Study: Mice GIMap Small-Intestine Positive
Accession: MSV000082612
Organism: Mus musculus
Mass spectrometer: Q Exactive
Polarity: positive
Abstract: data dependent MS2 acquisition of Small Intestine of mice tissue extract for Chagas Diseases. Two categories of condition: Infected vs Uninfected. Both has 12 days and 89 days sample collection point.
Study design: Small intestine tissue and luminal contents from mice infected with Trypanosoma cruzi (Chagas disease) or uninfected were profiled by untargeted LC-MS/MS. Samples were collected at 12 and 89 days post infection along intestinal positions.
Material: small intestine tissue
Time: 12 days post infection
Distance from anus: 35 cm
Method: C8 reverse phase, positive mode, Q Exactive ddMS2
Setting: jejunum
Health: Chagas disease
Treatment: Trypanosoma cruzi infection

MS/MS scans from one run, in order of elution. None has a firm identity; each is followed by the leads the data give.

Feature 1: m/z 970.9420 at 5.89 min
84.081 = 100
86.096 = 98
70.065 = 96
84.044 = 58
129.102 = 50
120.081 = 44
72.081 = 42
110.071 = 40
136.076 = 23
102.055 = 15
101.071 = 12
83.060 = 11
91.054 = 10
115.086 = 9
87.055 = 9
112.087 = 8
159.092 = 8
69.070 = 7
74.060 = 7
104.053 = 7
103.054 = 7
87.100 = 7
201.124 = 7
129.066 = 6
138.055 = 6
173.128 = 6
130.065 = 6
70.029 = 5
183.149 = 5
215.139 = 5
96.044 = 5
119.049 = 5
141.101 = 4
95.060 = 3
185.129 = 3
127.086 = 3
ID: Low-mass fragments fit 129.102 C6H13N2O+, 120.081 C8H10N+, 110.071 C5H8N3+, 86.096 C5H12N+, 84.081 C5H10N+, 84.044 C4H6NO+, 72.081 C4H10N+, 70.065 C4H8N+. No formula scored well. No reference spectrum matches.

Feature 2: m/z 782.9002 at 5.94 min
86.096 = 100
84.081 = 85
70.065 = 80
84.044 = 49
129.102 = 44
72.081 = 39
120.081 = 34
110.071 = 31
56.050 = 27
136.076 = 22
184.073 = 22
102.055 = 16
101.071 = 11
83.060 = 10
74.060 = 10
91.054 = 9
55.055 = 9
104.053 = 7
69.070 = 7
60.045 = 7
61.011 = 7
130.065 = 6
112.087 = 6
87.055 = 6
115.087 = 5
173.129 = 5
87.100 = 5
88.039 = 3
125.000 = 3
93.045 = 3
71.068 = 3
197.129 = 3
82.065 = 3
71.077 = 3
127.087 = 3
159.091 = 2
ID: Low-mass fragments fit 129.102 C6H13N2O+, 120.081 C8H10N+, 110.071 C5H8N3+, 86.096 C5H12N+, 84.081 C5H10N+, 84.044 C4H6NO+, 72.081 C4H10N+, 70.065 C4H8N+. No formula scored well. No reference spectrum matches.

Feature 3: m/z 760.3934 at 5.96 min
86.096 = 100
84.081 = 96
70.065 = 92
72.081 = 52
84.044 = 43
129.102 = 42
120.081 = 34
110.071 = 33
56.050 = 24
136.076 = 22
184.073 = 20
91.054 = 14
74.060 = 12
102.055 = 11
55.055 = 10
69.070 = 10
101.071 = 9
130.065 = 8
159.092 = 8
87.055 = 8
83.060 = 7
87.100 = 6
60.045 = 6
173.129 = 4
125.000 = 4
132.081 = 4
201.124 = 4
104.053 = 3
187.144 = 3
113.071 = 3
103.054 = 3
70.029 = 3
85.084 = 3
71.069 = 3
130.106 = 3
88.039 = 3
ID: Low-mass fragments fit 129.102 C6H13N2O+, 120.081 C8H10N+, 110.071 C5H8N3+, 86.096 C5H12N+, 84.081 C5H10N+, 84.044 C4H6NO+, 72.081 C4H10N+, 70.065 C4H8N+. No formula scored well. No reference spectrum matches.
